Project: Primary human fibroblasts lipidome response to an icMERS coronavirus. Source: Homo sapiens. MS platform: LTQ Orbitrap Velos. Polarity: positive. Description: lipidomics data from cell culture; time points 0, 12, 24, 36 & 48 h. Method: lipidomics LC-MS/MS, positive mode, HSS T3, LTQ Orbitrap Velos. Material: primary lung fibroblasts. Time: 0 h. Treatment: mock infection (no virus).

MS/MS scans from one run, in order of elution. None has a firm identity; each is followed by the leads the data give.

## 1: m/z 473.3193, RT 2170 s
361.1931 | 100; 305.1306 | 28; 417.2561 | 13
Ion C29H46O3P+, likely [M+H]+ of C29H45O3P; structure open. Likely class: Benzene and substituted derivatives. Estimated probability 0.76.
Chance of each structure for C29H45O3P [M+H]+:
  30% bis(2,4-ditert-butylphenyl) methyl phosphite, COP(Oc1ccc(C(C)(C)C)cc1C(C)(C)C)Oc1ccc(C(C)(C)C)cc1C(C)(C)C
  16% CC(C)(C)c1ccc(OP(C)(=O)Oc2ccc(C(C)(C)C)cc2C(C)(C)C)c(C(C)(C)C)c1
  54% none of these
Annotated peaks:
  417.2561 = C25H38O3P+
  361.1931 = C21H30O3P+
  305.1306 = C17H22O3P+

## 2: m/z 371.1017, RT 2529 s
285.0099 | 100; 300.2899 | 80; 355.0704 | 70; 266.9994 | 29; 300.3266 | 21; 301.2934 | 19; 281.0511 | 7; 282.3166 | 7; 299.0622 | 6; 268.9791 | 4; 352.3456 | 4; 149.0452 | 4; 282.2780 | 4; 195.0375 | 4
Likely siloxane background ion. Estimated probability 0.95.

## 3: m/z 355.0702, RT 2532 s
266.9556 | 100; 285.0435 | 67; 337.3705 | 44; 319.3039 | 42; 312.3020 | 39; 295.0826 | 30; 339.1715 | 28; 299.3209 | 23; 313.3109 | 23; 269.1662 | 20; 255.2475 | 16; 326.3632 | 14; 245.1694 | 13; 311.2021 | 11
Likely siloxane background ion. This scan alone may not settle the call. Estimated probability 0.93.

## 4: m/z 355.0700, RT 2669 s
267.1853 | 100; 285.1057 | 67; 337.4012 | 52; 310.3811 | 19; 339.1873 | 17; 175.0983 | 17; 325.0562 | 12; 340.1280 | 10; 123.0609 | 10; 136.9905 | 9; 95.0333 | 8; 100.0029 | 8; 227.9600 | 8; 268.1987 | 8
Likely siloxane background ion. This scan alone may not settle the call. Estimated probability 0.93.

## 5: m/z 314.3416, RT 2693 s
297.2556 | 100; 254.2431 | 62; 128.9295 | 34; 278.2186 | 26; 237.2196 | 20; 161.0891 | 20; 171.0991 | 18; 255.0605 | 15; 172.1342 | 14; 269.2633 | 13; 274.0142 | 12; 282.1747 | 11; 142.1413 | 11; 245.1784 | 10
Ion formula probably C20H44NO+. This scan alone may not settle the call. Some main peaks are unassigned, so the spectrum may be mixed.

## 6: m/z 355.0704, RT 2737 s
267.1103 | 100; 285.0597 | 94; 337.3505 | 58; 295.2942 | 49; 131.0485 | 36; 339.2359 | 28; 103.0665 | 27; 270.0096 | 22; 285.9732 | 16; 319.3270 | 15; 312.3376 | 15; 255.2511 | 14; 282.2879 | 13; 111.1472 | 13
Likely siloxane background ion. This scan alone may not settle the call. Estimated probability 0.93.

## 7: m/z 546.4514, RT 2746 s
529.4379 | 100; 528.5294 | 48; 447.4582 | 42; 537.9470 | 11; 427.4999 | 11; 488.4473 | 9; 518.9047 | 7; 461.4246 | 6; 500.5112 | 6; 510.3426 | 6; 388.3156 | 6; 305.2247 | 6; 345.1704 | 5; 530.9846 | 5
Ion formula probably C34H60NO4+. This scan alone may not settle the call. Some main peaks are unassigned, so the spectrum may be mixed.

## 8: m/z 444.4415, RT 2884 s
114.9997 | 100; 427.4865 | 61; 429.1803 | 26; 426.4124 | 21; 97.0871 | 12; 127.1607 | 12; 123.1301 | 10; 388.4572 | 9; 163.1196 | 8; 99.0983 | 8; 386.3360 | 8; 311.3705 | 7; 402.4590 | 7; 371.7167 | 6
Ion formula probably C27H58NO3+. Some main peaks are unassigned, so the spectrum may be mixed.

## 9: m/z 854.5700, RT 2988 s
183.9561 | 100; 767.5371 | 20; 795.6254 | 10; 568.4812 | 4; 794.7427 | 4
Ion formula probably C50H81NO8P+. Estimated probability 0.51.
Annotated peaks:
  767.5371 = C47H76O6P+

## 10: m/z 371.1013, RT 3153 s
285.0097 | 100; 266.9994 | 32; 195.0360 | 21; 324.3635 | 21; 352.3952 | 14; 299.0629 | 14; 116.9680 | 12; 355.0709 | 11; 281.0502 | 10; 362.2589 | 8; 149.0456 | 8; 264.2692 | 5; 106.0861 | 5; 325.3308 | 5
Likely siloxane background ion. Estimated probability 0.95.

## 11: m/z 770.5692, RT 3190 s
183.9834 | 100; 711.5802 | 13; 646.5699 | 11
Ion formula probably C43H81NO8P+. Some main peaks are unassigned, so the spectrum may be mixed.

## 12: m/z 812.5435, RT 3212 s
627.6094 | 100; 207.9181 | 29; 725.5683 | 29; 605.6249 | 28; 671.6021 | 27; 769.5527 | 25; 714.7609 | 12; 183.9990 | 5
Ion formula probably C44H79NO10P+.

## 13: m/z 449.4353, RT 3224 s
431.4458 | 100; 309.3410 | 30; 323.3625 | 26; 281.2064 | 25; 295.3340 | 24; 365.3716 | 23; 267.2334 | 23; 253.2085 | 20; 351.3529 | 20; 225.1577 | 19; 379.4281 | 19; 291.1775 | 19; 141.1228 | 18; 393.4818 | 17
No confident formula. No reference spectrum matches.

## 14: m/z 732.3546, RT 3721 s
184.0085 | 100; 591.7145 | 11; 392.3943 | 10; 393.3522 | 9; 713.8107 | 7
Candidate ion formulas, none certain: C45H50NO8+ (score 0.16, explains 49%). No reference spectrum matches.

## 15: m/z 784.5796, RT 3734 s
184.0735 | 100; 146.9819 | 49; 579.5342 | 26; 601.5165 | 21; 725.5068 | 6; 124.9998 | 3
Ion formula probably C42H84NNaO8P+. Likely class: Glycerophospholipids. Estimated probability 0.63.
Annotated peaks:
  725.5068 = C39H75NaO8P+
  146.9819 = C2H5NaO4P+

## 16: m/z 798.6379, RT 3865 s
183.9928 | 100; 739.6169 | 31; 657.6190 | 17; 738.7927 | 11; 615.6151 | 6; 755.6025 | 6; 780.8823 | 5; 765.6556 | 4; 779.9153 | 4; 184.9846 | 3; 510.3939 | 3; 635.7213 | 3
Ion formula probably C46H89NO7P+. Estimated probability 0.51.
Annotated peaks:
  657.6190 = C44H81O3+
  183.9928 = C7H5O4P+•

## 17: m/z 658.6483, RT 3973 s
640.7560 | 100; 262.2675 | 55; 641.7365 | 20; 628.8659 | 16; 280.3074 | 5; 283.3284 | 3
Likely inorganic or metal-containing ion. Estimated probability 0.65.

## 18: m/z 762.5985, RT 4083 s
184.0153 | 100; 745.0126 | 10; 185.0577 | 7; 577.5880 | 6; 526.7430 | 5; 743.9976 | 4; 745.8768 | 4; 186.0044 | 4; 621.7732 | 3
Ion formula probably C42H85NO8P+. Estimated probability 0.60.
Annotated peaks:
  185.0577 = C5H14O5P+
  184.0153 = C7H7NO3P+

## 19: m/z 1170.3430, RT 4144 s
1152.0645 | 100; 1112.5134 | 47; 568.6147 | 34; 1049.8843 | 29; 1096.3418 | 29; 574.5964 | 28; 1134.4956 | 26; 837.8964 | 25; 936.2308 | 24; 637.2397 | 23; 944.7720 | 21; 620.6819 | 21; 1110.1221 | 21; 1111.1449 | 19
Losses from the precursor: C2H2O3 to 1096.3418. No confident formula. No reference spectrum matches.

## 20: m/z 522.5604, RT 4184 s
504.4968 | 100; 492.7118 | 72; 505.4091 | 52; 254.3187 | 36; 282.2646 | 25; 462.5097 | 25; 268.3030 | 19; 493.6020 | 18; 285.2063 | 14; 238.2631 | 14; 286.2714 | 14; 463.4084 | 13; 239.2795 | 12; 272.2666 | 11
Ion formula probably C35H72NO+. This scan alone may not settle the call.

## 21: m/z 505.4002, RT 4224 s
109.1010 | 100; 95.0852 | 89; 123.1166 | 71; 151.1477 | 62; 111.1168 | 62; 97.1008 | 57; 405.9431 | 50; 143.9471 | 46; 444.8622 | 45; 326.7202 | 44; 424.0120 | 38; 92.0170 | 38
Ion formula probably C30H53N2O4+. Estimated probability 0.61.
Annotated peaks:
  151.1477 = C11H19+
  123.1166 = C9H15+
  111.1168 = C8H15+
  109.1010 = C8H13+
  97.1008 = C7H13+
  95.0852 = C7H11+

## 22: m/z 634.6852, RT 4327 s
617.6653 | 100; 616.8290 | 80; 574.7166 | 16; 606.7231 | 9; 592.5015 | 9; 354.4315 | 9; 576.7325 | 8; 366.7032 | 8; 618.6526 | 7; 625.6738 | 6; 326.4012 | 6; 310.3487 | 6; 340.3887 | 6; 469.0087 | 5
Likely inorganic or metal-containing ion. Estimated probability 0.65.

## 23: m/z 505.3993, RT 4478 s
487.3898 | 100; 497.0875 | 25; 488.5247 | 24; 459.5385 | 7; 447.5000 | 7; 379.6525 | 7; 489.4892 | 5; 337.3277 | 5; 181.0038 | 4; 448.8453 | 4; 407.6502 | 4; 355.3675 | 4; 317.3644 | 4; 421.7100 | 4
Ion formula probably C30H53N2O4+. Estimated probability 0.83.
Annotated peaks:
  487.3898 = C30H51N2O3+

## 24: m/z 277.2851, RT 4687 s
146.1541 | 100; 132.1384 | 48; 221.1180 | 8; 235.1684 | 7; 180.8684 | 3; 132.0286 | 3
By mass alone: 146.1541 C8H20NO+, 132.1384 C7H18NO+. No confident formula. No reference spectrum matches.

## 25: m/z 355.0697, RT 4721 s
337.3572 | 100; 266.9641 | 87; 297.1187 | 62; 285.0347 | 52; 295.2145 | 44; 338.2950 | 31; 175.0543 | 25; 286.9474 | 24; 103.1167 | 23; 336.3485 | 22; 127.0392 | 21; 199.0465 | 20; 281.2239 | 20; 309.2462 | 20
Likely siloxane background ion. This scan alone may not settle the call. Estimated probability 0.93.

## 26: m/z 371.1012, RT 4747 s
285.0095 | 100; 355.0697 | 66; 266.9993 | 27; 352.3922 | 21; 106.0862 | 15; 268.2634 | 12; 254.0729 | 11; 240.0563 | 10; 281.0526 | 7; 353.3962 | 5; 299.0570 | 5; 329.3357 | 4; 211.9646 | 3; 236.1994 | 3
Likely siloxane background ion. Estimated probability 0.95.

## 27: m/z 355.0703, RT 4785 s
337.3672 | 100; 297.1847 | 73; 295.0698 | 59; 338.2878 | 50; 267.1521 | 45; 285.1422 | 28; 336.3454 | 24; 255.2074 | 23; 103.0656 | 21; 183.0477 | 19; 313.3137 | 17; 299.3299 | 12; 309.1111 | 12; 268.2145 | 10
Likely siloxane background ion. This scan alone may not settle the call. Estimated probability 0.93.

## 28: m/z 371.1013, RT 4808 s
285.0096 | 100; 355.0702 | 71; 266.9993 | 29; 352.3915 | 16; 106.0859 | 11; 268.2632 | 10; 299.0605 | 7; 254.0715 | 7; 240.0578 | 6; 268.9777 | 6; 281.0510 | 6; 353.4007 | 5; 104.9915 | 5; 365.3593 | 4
Likely siloxane background ion. Estimated probability 0.95.

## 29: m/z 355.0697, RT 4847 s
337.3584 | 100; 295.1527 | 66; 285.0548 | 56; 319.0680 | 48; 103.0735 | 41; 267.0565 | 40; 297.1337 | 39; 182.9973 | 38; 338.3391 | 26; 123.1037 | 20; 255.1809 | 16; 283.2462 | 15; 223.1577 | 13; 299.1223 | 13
Likely siloxane background ion. This scan alone may not settle the call. Estimated probability 0.93.
